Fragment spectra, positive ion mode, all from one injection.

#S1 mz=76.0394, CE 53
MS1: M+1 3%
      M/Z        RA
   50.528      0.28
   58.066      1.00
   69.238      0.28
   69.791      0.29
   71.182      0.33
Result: Ion formula probably C2H6NO2+. A better scan would help confirm this. Some main peaks are unassigned, so the spectrum may be mixed. It comes off at 1788 s.

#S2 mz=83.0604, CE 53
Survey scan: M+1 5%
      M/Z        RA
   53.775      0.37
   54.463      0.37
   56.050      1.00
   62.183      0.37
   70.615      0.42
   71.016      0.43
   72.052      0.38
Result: Likely formula C4H6N2 ([M+H]+, ion C4H7N2+). Some main peaks are unassigned, so the spectrum may be mixed. It comes off at 1791 s.

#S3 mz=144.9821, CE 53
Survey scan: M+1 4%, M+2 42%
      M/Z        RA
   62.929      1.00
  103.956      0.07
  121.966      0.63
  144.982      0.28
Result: Reads as inorganic or metal-containing ion. Estimated probability 0.80. It comes off at 1791 s.

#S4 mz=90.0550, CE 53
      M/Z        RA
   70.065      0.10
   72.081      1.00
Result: Composition C3H8NO2+; not identified further. Some main peaks are unassigned, so the spectrum may be mixed. The spectrum may be mixed. It comes off at 1791 s.

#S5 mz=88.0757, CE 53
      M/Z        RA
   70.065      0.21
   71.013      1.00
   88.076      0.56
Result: Composition C4H10NO+; not identified further. A better scan would help confirm this. The spectrum may be mixed. It comes off at 1792 s.

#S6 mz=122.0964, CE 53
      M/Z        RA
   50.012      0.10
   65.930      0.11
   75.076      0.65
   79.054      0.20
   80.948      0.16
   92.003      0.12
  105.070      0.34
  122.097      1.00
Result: Composition C8H12N+; not identified further. The spectrum may be mixed. It comes off at 1792 s.

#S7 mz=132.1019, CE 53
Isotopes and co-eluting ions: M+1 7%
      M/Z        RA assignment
   69.070      0.06 C5H9+ (CH5NO2 lost)
   72.081      0.06 C4H10N+ (C2H4O2 lost)
   86.097      1.00 C5H12N+ (CH2O2 lost)
   90.055      0.07 C3H8NO2+ (C3H6 lost)
  117.938      0.04
  121.851      0.05
  132.102      0.06 C6H14NO2+ (precursor)
Result: [M+H]+ of C6H13NO2; a weak lead is Leucine, CC(C)CC(N)C(=O)O or something close to it. Likely class: Carboxylic acids and derivatives. Estimated probability 0.54. It comes off at 1794 s.
Ranked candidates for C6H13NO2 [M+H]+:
- Leucine, CC(C)CC(N)C(=O)O (0.27)
- Isoleucine, CCC(C)C(N)C(=O)O (0.09)
- something else (0.64)

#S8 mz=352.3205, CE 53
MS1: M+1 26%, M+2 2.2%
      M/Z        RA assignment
   55.055      0.09   C4H7+
   56.046      0.05
   67.054      0.25   C5H7+
   69.070      0.06   C5H9+
   70.065      0.10  C4H8N+
   72.081      0.98 C4H10N+
   79.055      0.08   C6H7+
   81.070      0.19   C6H9+
   90.091      0.18 C4H12NO+
  114.067      0.06
  352.322      1.00 C22H42NO2+ (precursor)
Result: [M+H]+ of C22H41NO2; a weak lead is 2-(dimethylamino)ethyl (9Z,12Z)-octadeca-9,12-dienoate, CCCCCC=CCC=CCCCCCCCC(=O)OCCN(C)C or something close to it. Likely class: Fatty Acyls. Estimated probability 0.56. It comes off at 1794 s.
Ranked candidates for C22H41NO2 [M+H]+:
- 2-(dimethylamino)ethyl (9Z,12Z)-octadeca-9,12-dienoate, CCCCCC=CCC=CCCCCCCCC(=O)OCCN(C)C (0.56)
- N-(1-hydroxybutan-2-yl)octadeca-9,12-dienamide, CCCCCC=CCC=CCCCCCCCC(=O)NC(CC)CO (0.05)
- something else (0.39)

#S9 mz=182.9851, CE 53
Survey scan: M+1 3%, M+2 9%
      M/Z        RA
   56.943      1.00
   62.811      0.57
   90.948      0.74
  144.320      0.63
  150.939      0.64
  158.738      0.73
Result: Reads as inorganic or metal-containing ion. A better scan would help confirm this. Estimated probability 0.78. It comes off at 1795 s.

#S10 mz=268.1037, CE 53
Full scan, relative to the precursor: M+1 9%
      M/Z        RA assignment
   52.781      0.06
   54.368      0.07
   57.826      0.07
   70.323      0.07
   70.618      0.08
   92.002      0.17
  108.541      0.10
  136.062      1.00 C5H6N5+
  268.104      0.19 C10H14N5O4+ (precursor)
Result: Likely formula C10H13N5O4 ([M+H]+, ion C10H14N5O4+). A better scan would help confirm this. Estimated probability 0.71. It comes off at 1795 s.
Ranked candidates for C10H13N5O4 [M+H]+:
- Adenosine, Nc1ncnc2c1ncn2C1OC(CO)C(O)C1O (0.31)
- 2-(hydroxymethyl)-5-(2-imino-1H-purin-9-yl)oxolane-3,4-diol, N=c1nc2c(c[nH]1)ncn2C1OC(CO)C(O)C1O (0.04)
- 2-(6-aminopurin-9-yl)oxane-3,4,5-triol, Nc1ncnc2c1ncn2C1OCC(O)C(O)C1O (0.03)
- something else (0.62)

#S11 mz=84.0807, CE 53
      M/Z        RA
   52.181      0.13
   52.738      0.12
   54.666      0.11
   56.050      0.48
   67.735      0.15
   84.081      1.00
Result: Composition C5H10N+; not identified further. A better scan would help confirm this. The spectrum may be mixed. It comes off at 1797 s.

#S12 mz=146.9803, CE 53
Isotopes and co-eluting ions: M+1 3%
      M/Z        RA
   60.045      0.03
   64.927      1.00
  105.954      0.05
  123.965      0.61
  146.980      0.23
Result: Reads as inorganic or metal-containing ion. Estimated probability 0.80. It comes off at 1798 s.

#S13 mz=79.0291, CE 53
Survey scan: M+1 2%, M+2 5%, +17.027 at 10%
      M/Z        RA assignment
   52.019      1.00 C3H2N+ (HCN lost)
   58.299      0.06
   62.769      0.06
   64.210      0.07
   76.260      0.07
Result: Likely formula C4H2N2 ([M+H]+, ion C4H3N2+). A better scan would help confirm this. Estimated probability 0.87. It comes off at 1798 s.
Ranked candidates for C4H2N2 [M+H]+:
- fumaronitrile, N#CC=CC#N (0.33)
- something else (0.67)

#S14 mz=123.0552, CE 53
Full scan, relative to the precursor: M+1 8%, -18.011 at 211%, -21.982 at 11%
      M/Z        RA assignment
   64.957      0.06
   80.049      0.45 C5H6N+ (HNCO lost)
   84.902      0.06
  123.056      1.00 C6H7N2O+ (precursor)
Result: Likely formula C6H6N2O ([M+H]+, ion C6H7N2O+). Estimated probability 0.80. It comes off at 1801 s.
Ranked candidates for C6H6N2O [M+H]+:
- Nicotinamide, NC(=O)c1cccnc1 (0.47)
- Isonicotinamide, NC(=O)c1ccncc1 (0.20)
- 4H-pyrrolo[1,2-e][1,2,5]oxadiazine, C1=NOc2cccn2C1 (0.08)
- something else (0.25)

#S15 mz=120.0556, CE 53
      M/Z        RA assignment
   52.019      1.00 C3H2N+ (C3H4N2 lost)
   56.050      0.23
   58.065      0.14
   61.061      0.16
   63.989      0.14
   74.060      0.38
   79.029      0.57 C4H3N2+ (C2H3N lost)
   92.001      0.21
  108.888      0.20
Result: Composition C6H6N3+; not identified further. A better scan would help confirm this. Estimated probability 0.95. The spectrum may be mixed. It comes off at 1801 s.

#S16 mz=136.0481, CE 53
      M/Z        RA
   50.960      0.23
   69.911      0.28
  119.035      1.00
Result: Composition C4H7N3NaO+; not identified further. Another ion of the same compound would help confirm this. The spectrum may be mixed. It comes off at 1801 s.

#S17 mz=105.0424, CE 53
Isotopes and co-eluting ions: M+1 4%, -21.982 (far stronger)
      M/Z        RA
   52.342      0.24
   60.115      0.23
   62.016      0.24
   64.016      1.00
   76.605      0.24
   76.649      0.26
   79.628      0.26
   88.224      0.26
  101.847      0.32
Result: Composition C4H6N2Na+; not identified further. Another ion of the same compound would help confirm this. Some main peaks are unassigned, so the spectrum may be mixed. It comes off at 1804 s.

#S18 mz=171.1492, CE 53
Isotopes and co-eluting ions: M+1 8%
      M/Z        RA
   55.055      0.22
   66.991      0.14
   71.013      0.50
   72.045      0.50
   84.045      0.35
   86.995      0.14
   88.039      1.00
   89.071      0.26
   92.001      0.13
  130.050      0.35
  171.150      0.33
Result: Likely formula C9H18N2O ([M+H]+, ion C9H19N2O+). Some main peaks are unassigned, so the spectrum may be mixed. It comes off at 1804 s.

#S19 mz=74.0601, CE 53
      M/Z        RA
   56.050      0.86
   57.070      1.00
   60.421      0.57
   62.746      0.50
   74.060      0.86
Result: Composition C3H8NO+; not identified further. A better scan would help confirm this. The spectrum may be mixed. It comes off at 1805 s.

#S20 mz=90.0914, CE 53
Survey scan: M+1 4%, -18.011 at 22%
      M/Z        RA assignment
   70.065      0.10
   72.081      1.00 C4H10N+ (H2O lost)
   90.091      0.54 C4H12NO+ (precursor)
Result: [M+H]+ of C4H11NO, probably Dimethylethanolamine, CN(C)CCO. Likely class: Organonitrogen compounds. Estimated probability 0.77. It comes off at 1807 s.
Ranked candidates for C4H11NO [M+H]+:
- Dimethylethanolamine, CN(C)CCO (0.77)
- something else (0.23)

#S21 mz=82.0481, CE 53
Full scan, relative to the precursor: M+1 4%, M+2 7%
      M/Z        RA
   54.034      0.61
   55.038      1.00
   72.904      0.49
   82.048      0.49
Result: Composition C4H5N2+; not identified further. The selected precursor is its M+1 isotope peak. It comes off at 1807 s.

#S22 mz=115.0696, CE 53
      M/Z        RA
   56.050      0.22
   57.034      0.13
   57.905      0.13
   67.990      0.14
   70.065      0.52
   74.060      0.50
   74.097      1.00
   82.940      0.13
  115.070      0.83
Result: Ion formula probably C4H8N3O+. The selected precursor is its M+1 isotope peak. It comes off at 1808 s.

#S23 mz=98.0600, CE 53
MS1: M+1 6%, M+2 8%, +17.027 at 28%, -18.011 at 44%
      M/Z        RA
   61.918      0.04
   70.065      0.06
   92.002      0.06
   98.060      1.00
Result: Composition C5H8NO+; not identified further. It comes off at 1808 s.

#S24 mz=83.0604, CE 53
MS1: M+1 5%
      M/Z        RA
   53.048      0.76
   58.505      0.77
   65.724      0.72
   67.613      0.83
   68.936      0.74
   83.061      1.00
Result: Composition C4H7N2+; not identified further. A better scan would help confirm this. Some main peaks are unassigned, so the spectrum may be mixed. It comes off at 1810 s.

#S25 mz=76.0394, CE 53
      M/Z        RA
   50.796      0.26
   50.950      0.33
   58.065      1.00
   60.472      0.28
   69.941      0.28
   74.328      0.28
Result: Ion formula probably C2H6NO2+. Some main peaks are unassigned, so the spectrum may be mixed. It comes off at 1811 s.

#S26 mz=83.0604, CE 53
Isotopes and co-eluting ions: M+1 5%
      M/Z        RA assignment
   53.992      0.27
   56.050      1.00 C3H6N+ (HCN lost)
   62.807      0.27
Result: Likely formula C4H6N2 ([M+H]+, ion C4H7N2+). A better scan would help confirm this. Estimated probability 0.71. It comes off at 1814 s.
Ranked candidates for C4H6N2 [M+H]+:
- Fomepizole, Cc1cn[nH]c1 (0.33)
- 1-Methylimidazole, Cn1ccnc1 (0.06)
- something else (0.61)

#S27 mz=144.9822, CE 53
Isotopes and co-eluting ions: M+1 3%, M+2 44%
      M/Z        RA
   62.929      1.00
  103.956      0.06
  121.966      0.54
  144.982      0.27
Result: Reads as inorganic or metal-containing ion. Estimated probability 0.80. It comes off at 1814 s.

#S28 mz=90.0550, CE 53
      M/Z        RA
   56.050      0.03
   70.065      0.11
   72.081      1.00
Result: Composition C3H8NO2+; not identified further. Some main peaks are unassigned, so the spectrum may be mixed. The spectrum may be mixed. It comes off at 1814 s.

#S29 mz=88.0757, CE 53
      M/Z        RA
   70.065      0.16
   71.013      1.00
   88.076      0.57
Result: Ion formula probably C4H10NO+. A better scan would help confirm this. Some main peaks are unassigned, so the spectrum may be mixed. The spectrum may be mixed. It comes off at 1814 s.

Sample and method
Sample origin: Mus musculus
MS platform: Thermo Q Exactive Orbitrap
Treatment: vehicle (saline)
Material: duodenum intestinal content
Time: 4 h after injection
Run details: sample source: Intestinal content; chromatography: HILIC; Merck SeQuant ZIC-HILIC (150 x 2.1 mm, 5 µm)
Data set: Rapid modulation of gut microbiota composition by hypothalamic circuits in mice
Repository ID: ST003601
